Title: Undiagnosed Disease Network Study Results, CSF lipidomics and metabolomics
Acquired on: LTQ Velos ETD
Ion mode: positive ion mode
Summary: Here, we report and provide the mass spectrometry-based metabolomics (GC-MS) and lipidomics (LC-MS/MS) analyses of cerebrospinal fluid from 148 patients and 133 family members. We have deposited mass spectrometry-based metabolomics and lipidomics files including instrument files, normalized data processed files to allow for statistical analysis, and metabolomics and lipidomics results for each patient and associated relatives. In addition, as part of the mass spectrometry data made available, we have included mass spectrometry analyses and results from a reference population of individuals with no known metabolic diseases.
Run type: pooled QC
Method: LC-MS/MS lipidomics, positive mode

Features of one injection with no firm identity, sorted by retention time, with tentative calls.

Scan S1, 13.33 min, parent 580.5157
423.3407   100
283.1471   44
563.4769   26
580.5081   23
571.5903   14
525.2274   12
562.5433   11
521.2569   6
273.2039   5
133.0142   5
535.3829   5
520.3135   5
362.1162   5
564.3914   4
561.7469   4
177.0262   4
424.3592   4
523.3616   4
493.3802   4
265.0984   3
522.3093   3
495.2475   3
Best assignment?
Tentative composition C32H70NO7+. This scan alone may not settle the call. Some main peaks are unassigned, so the spectrum may be mixed.

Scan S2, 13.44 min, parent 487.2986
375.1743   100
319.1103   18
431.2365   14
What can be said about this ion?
Tentatively CC(C)(C)c1cc2c(c(C(C)(C)C)c1)OP(=O)(O)Oc1c(cc(C(C)(C)C)cc1C(C)(C)C)C2 (C29H43O4P, [M+H]+).
Chance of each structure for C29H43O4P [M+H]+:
54% CC(C)(C)c1cc2c(c(C(C)(C)C)c1)OP(=O)(O)Oc1c(cc(C(C)(C)C)cc1C(C)(C)C)C2
4% CC(C)(C)c1ccc2c(C(C)(C)C)c1Cc1c(C(C)(C)C)ccc(c1C(C)(C)C)OP(=O)(O)O2
4% COP1(=O)Oc2c(cc(C(C)(C)C)cc2C(C)(C)C)-c2cc(C(C)(C)C)cc(C(C)(C)C)c2O1
4% CC(C)(C)c1cc2c(c(C(C)(C)C)c1)Cc1c(cc(C(C)(C)C)cc1C(C)(C)C)OP(=O)(O)O2
34% none of these
Peak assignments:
319.1103 = C17H20O4P+ (loss of C12H24)
375.1743 = C21H28O4P+ (loss of C8H16)
431.2365 = C25H36O4P+ (loss of C4H8)

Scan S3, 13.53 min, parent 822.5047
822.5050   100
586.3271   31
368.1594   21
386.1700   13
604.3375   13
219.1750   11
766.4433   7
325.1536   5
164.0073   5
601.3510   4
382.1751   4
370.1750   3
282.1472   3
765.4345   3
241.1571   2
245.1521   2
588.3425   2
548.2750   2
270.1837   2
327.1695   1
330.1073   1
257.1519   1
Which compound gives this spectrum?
C48H69N3NaO7+; most likely C48H69N3O7 as [M+Na]+. No structure assigned.
Chance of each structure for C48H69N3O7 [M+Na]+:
7% CC(C)(C)c1cc(Cn2c(=O)n(Cc3cc(C(C)(C)C)c(O)c(C(C)(C)C)c3)c(=O)n(Cc3cc(C(C)(C)C)c(O)c(C(C)(C)CO)c3)c2=O)cc(C(C)(C)C)c1O (in silico)
4% CC(C)(C)c1cc(Cn2c(=O)n(Cc3cc(C(C)(C)C)c(O)c(C(C)(C)C)c3)c(=O)n(C(O)c3cc(C(C)(C)C)c(O)c(C(C)(C)C)c3)c2=O)cc(C(C)(C)C)c1O (in silico)
4% CC(C)(C)c1cc(Cn2c(=O)n(Cc3cc(C(C)(C)C)c(O)c(C(C)(C)C)c3)c(=O)n(Cc3cc(C(C)(C)C)c(O)c(C(C)(C)C)c3O)c2=O)cc(C(C)(C)C)c1O (in silico)
85% none of these
Peak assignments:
164.0073 = C4H3N3NaO3+
219.1750 = C15H23O+
241.1571 = C15H22NaO+
245.1521 = C14H22NaO2+
270.1837 = C16H25NNaO+
282.1472 = C16H21NNaO2+
325.1536 = C17H22N2NaO3+
368.1594 = C18H23N3NaO4+
370.1750 = C18H25N3NaO4+
382.1751 = C19H25N3NaO4+
386.1700 = C18H25N3NaO5+
548.2750 = C29H39N3NaO6+
588.3425 = C33H47N3NaO5+
601.3510 = C36H50NaO6+
604.3375 = C33H47N3NaO6+
766.4433 = C44H61N3NaO7+ (loss of C4H8)
822.5050 = precursor

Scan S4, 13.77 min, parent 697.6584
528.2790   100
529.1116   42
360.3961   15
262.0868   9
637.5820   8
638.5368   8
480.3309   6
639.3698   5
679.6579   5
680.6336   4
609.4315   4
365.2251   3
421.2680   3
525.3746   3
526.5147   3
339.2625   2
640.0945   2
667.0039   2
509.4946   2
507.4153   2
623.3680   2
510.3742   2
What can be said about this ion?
The ion is C44H86N2NaO2+. This ion alone may not settle the call. Some main peaks are unassigned, so the spectrum may be mixed.

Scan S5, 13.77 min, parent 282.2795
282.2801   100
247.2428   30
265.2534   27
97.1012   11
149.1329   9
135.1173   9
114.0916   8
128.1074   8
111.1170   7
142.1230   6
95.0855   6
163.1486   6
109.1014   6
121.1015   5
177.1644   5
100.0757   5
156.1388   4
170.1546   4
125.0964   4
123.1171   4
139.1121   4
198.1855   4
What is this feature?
Tentatively the lipid FA 18:1 amide (C18H35NO, [M+H]+).
Peak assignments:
95.0855 = C7H11+ (loss of C11H25NO)
97.1012 = C7H13+ (loss of C11H23NO)
100.0757 = C5H10NO+ (loss of C13H26)
109.1014 = C8H13+ (loss of C10H23NO)
111.1170 = C8H15+ (loss of C10H21NO)
114.0916 = C6H12NO+ (loss of C12H24)
121.1015 = C9H13+ (loss of C9H23NO)
123.1171 = C9H15+ (loss of C9H21NO)
125.0964 = C8H13O+ (loss of C10H23N)
128.1074 = C7H14NO+ (loss of C11H22)
135.1173 = C10H15+ (loss of C8H21NO)
139.1121 = C9H15O+ (loss of C9H21N)
142.1230 = C8H16NO+ (loss of C10H20)
149.1329 = C11H17+ (loss of C7H19NO)
156.1388 = C9H18NO+ (loss of C9H18)
170.1546 = C10H20NO+ (loss of C8H16)
198.1855 = C12H24NO+ (loss of C6H12)
247.2428 = C18H31+ (loss of H2O + NH3)
265.2534 = C18H33O+ (loss of NH3)
282.2801 = precursor

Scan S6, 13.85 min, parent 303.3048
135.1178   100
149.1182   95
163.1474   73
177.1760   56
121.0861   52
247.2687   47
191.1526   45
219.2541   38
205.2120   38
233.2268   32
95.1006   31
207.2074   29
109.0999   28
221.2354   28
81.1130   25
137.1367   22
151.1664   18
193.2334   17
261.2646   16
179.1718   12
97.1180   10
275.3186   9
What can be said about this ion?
Tentative composition C22H39+. Possibly formed in the source.

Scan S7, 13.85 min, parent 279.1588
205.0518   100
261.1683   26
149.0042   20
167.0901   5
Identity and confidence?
The ion is C16H23O4+. This scan alone may not settle the call. Some main peaks are unassigned, so the spectrum may be mixed.

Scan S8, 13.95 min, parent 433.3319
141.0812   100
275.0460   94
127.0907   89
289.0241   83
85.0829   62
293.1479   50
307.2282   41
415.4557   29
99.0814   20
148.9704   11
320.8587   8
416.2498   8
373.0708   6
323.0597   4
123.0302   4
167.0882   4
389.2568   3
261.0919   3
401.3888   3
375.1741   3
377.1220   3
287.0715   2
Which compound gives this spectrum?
Tentative composition C27H45O4+. This scan alone may not settle the call. Some main peaks are unassigned, so the spectrum may be mixed.

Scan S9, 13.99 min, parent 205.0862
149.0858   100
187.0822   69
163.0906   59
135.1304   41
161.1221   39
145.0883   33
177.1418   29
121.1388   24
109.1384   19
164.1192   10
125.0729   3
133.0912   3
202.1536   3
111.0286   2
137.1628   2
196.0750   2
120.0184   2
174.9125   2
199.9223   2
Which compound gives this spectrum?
Tentative composition C12H13O3+. This scan alone may not settle the call. Some main peaks are unassigned, so the spectrum may be mixed.

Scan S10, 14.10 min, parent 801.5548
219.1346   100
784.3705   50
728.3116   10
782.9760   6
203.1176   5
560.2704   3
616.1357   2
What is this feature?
Tentatively Irganox 3114, CC(C)(C)c1cc(Cn2c(=O)n(Cc3cc(C(C)(C)C)c(O)c(C(C)(C)C)c3)c(=O)n(Cc3cc(C(C)(C)C)c(O)c(C(C)(C)C)c3)c2=O)cc(C(C)(C)C)c1O (C48H69N3O6, [M+NH4]+). This scan alone may not settle the call.
Chance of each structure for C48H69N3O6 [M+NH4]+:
62% Irganox 3114, CC(C)(C)c1cc(Cn2c(=O)n(Cc3cc(C(C)(C)C)c(O)c(C(C)(C)C)c3)c(=O)n(Cc3cc(C(C)(C)C)c(O)c(C(C)(C)C)c3)c2=O)cc(C(C)(C)C)c1O
38% none of these
Peak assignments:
203.1176 = C12H15N2O+
219.1346 = C9H19N2O4+

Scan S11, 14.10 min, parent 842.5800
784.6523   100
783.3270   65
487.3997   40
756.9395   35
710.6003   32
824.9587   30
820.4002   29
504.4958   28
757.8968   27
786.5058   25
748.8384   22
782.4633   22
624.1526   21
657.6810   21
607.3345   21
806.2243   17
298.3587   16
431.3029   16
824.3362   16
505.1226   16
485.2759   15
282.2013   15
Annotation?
Tentative composition C50H76N5O6+. This ion alone may not settle the call.

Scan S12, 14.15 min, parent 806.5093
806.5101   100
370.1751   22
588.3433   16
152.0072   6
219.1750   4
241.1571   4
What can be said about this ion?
Tentatively CC(C)Cc1cc(Cn2c(=O)n(Cc3cc(CC(C)C)c(O)c(C(C)(C)C)c3)c(=O)n(Cc3cc(CC(C)C)c(O)c(C(C)(C)C)c3)c2=O)cc(C(C)(C)C)c1O or a related isomer (C48H69N3O6, [M+Na]+). Class: Benzene and substituted derivatives.
Chance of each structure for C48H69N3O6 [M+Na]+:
30% Irganox 3114, CC(C)(C)c1cc(Cn2c(=O)n(Cc3cc(C(C)(C)C)c(O)c(C(C)(C)C)c3)c(=O)n(Cc3cc(C(C)(C)C)c(O)c(C(C)(C)C)c3)c2=O)cc(C(C)(C)C)c1O
3% CC(C)Cc1cc(Cn2c(=O)n(Cc3cc(CC(C)C)c(O)c(C(C)(C)C)c3)c(=O)n(Cc3cc(CC(C)C)c(O)c(C(C)(C)C)c3)c2=O)cc(C(C)(C)C)c1O
67% none of these
Peak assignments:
152.0072 = C3H3N3NaO3+
219.1750 = C15H23O+
241.1571 = C15H22NaO+
370.1751 = C18H25N3NaO4+
806.5101 = precursor

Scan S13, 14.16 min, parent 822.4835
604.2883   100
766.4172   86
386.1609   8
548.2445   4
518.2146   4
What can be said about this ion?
Tentative composition C48H69KN3O6+. This ion alone may not settle the call.

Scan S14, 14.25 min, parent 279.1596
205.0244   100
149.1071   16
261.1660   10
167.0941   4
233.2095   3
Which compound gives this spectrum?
The ion is C16H23O4+. This scan alone may not settle the call. Some main peaks are unassigned, so the spectrum may be mixed.

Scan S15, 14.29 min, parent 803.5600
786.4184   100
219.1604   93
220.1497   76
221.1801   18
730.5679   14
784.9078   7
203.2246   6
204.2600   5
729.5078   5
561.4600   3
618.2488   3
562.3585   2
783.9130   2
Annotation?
Tentative composition C48H73N4O6+. What was isolated is the M+2 isotope of that ion.
